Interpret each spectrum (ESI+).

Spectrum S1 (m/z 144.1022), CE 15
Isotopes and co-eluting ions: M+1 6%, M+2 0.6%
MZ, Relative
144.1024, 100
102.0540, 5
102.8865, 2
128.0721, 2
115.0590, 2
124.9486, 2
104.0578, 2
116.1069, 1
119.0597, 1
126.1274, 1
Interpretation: Tentative composition C7H14NO2+. It comes off at 57 s.

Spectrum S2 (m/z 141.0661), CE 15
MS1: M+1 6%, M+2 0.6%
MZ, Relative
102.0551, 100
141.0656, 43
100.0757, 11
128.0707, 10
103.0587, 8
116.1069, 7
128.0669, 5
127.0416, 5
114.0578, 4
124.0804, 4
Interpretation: Composition C6H9N2O2+; not identified further. This scan alone may not settle the call. It comes off at 44 s.
Peak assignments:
- 102.0551 C4H8NO2+ (C2HN lost)
- 141.0656 C6H9N2O2+ (precursor)

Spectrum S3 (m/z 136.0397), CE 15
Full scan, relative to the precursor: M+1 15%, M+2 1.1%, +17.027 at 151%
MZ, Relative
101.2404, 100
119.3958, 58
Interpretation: Tentative composition C7H6NO2+. This scan alone may not settle the call. Much of the strong signal is not assigned to this ion. It comes off at 79 s.

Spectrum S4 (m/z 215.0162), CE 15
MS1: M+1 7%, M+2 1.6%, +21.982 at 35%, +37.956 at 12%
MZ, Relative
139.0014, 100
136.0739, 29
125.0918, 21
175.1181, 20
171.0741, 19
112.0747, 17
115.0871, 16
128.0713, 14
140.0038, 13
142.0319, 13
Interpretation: No confident match or formula. It comes off at 51 s.

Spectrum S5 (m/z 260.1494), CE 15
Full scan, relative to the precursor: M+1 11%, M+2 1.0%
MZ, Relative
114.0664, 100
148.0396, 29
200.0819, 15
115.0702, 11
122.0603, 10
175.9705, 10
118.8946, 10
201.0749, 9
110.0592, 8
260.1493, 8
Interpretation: Tentative formulas, best first: C12H22NO5+ (score 0.46, explains 48%). It comes off at 88 s.

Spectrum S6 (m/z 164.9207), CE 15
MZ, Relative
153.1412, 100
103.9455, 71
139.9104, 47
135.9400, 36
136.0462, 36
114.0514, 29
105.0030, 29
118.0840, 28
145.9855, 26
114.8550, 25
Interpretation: Not annotated. It comes off at 37 s.

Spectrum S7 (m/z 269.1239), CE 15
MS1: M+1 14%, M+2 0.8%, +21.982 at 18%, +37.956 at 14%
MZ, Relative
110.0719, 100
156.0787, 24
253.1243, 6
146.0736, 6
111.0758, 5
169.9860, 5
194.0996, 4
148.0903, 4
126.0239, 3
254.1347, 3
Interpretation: [M+H]+ of C11H16N4O4; a weak lead is N-Acetyl-L-carnosine, CC(=O)NCCC(=O)NC(Cc1cnc[nH]1)C(=O)O or something close to it. It comes off at 46 s.
Peak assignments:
- 110.0719 C5H8N3+
Candidates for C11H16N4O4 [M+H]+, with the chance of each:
- N-Acetyl-L-carnosine, CC(=O)NCCC(=O)NC(Cc1cnc[nH]1)C(=O)O (0.21)
- Hydroxyprolyl-Histidine, O=C(O)C(Cc1cnc[nH]1)NC(=O)C1CC(O)CN1 (0.04)
- something else (0.75)

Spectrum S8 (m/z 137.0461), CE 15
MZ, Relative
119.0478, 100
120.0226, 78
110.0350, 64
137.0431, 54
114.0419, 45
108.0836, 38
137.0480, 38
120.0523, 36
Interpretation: Tentative composition C5H5N4O+. It comes off at 61 s.

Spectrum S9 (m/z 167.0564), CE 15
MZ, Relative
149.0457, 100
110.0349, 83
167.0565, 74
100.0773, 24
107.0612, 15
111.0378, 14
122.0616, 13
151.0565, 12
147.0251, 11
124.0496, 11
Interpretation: C6H7N4O2+; most likely C6H6N4O2 as [M+H]+. No structure assigned. It comes off at 66 s.
Peak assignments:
- 110.0349 C4H4N3O+ (C2H3NO lost)
- 124.0496 C5H6N3O+ (HNCO lost)
- 149.0457 C6H5N4O+ (H2O lost)
- 167.0565 C6H7N4O2+ (precursor)
Candidates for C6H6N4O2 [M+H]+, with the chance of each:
- 6-hydroxy-5,6-dihydro-1H-pteridin-2-one, O=c1ncc2c([nH]1)N=CC(O)N2 (0.08)
- 5-methyl-1,7-dihydropyrazolo[5,4-d]pyrimidine-4,6-dione, Cn1c(=O)[nH]c2[nH]ncc2c1=O (0.04)
- 7-methylxanthine, Cn1cnc2nc(O)nc(O)c21 (0.04)
- something else (0.84)

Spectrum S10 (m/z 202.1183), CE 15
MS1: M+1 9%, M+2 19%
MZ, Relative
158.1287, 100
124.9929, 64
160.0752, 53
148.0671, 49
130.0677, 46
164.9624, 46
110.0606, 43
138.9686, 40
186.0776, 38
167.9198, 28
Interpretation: Mass differences fit CO2 to 158.1287. It comes off at 63 s.

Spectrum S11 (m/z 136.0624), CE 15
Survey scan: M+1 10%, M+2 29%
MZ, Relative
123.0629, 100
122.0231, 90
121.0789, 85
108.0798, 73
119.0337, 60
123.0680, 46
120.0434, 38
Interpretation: Composition C5H6N5+; not identified further. This scan alone may not settle the call. Much of the strong signal is not assigned to this ion. It comes off at 97 s.

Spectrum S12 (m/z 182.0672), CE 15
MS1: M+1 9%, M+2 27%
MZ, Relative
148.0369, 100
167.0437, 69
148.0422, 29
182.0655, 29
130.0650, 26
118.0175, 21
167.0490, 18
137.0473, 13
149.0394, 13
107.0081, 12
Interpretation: Composition C6H8N5O2+; not identified further. This scan alone may not settle the call. It comes off at 91 s.

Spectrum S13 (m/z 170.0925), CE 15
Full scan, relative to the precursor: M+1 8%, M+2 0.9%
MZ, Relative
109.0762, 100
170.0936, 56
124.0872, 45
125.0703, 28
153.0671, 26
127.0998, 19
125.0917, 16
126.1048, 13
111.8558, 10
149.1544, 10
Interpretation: C7H12N3O2+; most likely C7H11N3O2 as [M+H]+. No structure assigned. This scan alone may not settle the call. It comes off at 38 s.
Peak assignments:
- 109.0762 C6H9N2+ (CH3NO2 lost)
- 124.0872 C6H10N3+ (CH2O2 lost)
- 125.0703 C6H9N2O+ (CH3NO lost)
- 153.0671 C7H9N2O2+ (NH3 lost)
- 170.0936 C7H12N3O2+ (precursor)
Candidates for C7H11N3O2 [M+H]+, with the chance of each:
- 1-Methyl-L-histidine, Cn1cnc(CC(N)C(=O)O)c1 (0.21)
- 3-methylhistidine, Cn1cncc1CC(N)C(=O)O (0.03)
- something else (0.76)

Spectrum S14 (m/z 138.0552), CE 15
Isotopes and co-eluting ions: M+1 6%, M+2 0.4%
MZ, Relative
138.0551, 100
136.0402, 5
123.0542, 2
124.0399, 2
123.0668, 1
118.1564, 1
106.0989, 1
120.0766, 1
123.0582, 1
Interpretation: Composition C7H8NO2+; not identified further. It comes off at 43 s.

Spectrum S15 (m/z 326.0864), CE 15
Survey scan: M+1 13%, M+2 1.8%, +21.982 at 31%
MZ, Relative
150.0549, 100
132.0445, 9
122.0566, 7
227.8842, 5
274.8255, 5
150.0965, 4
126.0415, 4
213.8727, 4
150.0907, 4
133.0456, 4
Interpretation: Tentative composition C14H16NO8+. This scan alone may not settle the call. It comes off at 80 s.
Peak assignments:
- 132.0445 C8H6NO+
- 150.0549 C8H8NO2+

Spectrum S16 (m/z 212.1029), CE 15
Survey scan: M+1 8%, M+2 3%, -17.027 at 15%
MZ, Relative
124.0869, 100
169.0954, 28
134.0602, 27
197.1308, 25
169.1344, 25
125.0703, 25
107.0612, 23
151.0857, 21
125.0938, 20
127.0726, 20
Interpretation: Tentative composition C9H14N3O3+. It comes off at 47 s.
Peak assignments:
- 107.0612 C6H7N2+
- 124.0869 C6H10N3+ (C3H4O3 lost)
- 125.0703 C6H9N2O+ (C3H5NO2 lost)
- 134.0602 C8H8NO+ (CH6N2O2 lost)
- 151.0857 C8H11N2O+ (CH3NO2 lost)

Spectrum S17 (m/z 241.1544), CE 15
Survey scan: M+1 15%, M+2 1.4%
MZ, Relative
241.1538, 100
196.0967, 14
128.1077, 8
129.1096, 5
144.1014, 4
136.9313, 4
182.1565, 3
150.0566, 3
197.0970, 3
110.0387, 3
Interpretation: Tentative composition C12H21N2O3+. This scan alone may not settle the call. It comes off at 71 s.
Peak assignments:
- 128.1077 C7H14NO+
- 144.1014 C7H14NO2+ (C5H7NO lost)
- 196.0967 C10H14NO3+ (C2H7N lost)
- 241.1538 C12H21N2O3+ (precursor)

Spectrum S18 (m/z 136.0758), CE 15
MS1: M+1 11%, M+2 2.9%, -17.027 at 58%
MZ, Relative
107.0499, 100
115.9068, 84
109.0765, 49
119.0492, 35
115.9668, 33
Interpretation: Composition C8H10NO+; not identified further. It comes off at 63 s.

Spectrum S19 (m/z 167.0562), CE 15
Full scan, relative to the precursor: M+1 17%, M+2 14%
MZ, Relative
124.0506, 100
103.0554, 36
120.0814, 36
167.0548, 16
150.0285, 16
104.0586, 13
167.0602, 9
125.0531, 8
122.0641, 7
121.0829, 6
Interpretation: Composition C6H7N4O2+; not identified further. This scan alone may not settle the call. It comes off at 95 s.

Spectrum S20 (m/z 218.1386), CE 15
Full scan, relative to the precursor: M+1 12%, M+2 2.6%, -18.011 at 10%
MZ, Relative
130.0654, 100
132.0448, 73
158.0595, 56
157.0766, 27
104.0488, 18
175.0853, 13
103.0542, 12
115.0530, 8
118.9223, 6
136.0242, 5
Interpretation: Unknown. It comes off at 89 s.

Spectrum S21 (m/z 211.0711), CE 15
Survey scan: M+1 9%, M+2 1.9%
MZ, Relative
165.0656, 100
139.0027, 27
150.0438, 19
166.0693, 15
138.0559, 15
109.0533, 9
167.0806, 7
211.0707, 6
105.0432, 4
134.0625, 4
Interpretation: Tentatively 2-[(1-methyl-6-oxopyridine-3-carbonyl)amino]acetic acid, Cn1cc(C(=O)NCC(=O)O)ccc1=O (C9H10N2O4, [M+H]+). It comes off at 54 s.
Peak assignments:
- 138.0559 C7H8NO2+ (C2H3NO2 lost)
- 165.0656 C8H9N2O2+ (CH2O2 lost)
- 167.0806 C8H11N2O2+ (CO2 lost)
- 211.0707 C9H11N2O4+ (precursor)
Candidates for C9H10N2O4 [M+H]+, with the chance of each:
- 2-[(1-methyl-6-oxopyridine-3-carbonyl)amino]acetic acid, Cn1cc(C(=O)NCC(=O)O)ccc1=O (0.60)
- something else (0.40)

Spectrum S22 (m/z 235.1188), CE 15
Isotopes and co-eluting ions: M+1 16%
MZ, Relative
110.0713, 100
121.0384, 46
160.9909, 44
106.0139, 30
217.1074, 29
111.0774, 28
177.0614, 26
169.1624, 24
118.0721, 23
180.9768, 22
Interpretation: Composition C11H15N4O2+; not identified further. This scan alone may not settle the call. Much of the strong signal is not assigned to this ion. It comes off at 64 s.

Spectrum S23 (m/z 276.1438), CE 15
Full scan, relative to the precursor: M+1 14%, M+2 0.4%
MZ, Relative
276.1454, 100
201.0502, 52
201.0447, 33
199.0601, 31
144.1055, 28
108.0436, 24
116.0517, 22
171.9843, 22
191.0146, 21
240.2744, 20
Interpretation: No confident match or formula. It comes off at 83 s.

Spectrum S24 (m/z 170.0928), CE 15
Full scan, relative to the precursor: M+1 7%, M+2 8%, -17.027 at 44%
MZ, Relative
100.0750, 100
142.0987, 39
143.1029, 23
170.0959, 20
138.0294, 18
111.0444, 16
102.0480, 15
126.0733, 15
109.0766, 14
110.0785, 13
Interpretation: Composition C7H12N3O2+; not identified further. This scan alone may not settle the call. It comes off at 74 s.

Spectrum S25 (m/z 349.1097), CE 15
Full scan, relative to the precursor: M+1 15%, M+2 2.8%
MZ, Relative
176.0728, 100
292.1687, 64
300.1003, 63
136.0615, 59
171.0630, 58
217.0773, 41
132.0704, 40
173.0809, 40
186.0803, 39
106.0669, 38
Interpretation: Unknown. It comes off at 48 s.

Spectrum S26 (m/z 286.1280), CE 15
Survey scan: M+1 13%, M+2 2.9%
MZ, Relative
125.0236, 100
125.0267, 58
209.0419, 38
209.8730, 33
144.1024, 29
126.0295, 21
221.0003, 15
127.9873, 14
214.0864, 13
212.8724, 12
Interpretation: C13H20NO6+; most likely C13H19NO6 as [M+H]+. No structure assigned. This scan alone may not settle the call. It comes off at 94 s.
Peak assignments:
- 125.0236 C6H5O3+
- 144.1024 C7H14NO2+
- 214.0864 C13H12NO2+ (H8O4 lost)
Candidates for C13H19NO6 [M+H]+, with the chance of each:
- 5-hydroxymethyl-2-furoylcarnitine, C[N+](C)(C)CC(CC(=O)[O-])OC(=O)c1ccc(CO)o1 (0.37)
- something else (0.63)

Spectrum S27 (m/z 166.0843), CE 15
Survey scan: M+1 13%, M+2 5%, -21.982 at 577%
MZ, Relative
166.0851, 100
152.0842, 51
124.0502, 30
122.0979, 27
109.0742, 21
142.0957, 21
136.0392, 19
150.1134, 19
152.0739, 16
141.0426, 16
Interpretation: Tentative composition C7H13NNaO2+. Another ion of the same compound would help confirm this. Much of the strong signal is not assigned to this ion. It comes off at 76 s.

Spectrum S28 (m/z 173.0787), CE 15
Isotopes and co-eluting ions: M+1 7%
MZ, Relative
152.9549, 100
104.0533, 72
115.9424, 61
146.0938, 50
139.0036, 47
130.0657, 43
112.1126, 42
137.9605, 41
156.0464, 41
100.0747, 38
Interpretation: Unknown. It comes off at 85 s.

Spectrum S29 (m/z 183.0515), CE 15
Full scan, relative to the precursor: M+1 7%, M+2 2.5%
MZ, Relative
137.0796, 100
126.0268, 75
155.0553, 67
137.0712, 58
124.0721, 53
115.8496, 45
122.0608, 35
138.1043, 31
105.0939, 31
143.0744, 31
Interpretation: Composition C6H7N4O3+; not identified further. This scan alone may not settle the call. Much of the strong signal is not assigned to this ion. It comes off at 99 s.

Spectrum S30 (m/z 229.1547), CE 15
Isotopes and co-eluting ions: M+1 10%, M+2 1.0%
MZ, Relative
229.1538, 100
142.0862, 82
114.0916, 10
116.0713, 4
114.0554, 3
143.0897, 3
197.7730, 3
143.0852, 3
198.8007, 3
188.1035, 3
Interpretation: Tentative composition C11H21N2O3+. It comes off at 50 s.
Peak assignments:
- 114.0554 C5H8NO2+
- 114.0916 C6H12NO+
- 116.0713 C5H10NO2+
- 142.0862 C7H12NO2+ (C4H9NO lost)
- 229.1538 C11H21N2O3+ (precursor)

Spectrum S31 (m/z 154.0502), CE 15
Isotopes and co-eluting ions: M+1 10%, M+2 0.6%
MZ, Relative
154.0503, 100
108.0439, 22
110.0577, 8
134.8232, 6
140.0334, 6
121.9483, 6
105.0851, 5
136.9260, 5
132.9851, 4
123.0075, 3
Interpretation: Tentative composition C7H8NO3+. It comes off at 94 s.

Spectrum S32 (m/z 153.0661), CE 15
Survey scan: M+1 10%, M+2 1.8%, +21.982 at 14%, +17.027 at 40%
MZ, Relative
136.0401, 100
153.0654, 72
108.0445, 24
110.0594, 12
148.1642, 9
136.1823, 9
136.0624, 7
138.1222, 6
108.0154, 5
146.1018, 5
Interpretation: Tentatively N1-Methyl-2-pyridone-5-carboxamide, Cn1cc(C(N)=O)ccc1=O (C7H8N2O2, [M+H]+). This scan alone may not settle the call. It comes off at 78 s.
Peak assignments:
- 108.0445 C6H6NO+ (CH3NO lost)
- 110.0594 C6H8NO+ (HNCO lost)
- 136.0401 C7H6NO2+ (NH3 lost)
- 153.0654 C7H9N2O2+ (precursor)
Candidates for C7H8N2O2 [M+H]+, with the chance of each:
- N1-Methyl-2-pyridone-5-carboxamide, Cn1cc(C(N)=O)ccc1=O (0.62)
- N1-Methyl-4-pyridone-3-carboxamide, Cn1ccc(=O)c(C(N)=O)c1 (0.06)
- something else (0.32)

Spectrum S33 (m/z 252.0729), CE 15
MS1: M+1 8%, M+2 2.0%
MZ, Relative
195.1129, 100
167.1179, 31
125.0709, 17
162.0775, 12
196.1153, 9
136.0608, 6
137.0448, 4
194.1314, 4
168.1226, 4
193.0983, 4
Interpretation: Composition C9H10N5O4+; not identified further. Much of the strong signal is not assigned to this ion. It comes off at 100 s.

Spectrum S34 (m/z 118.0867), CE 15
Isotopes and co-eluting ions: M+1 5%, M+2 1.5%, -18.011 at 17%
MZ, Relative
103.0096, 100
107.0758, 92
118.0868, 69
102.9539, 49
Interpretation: Tentative composition C5H12NO2+. Much of the strong signal is not assigned to this ion. It comes off at 75 s.

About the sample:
MS platform: Waters SYNAPT G2-S
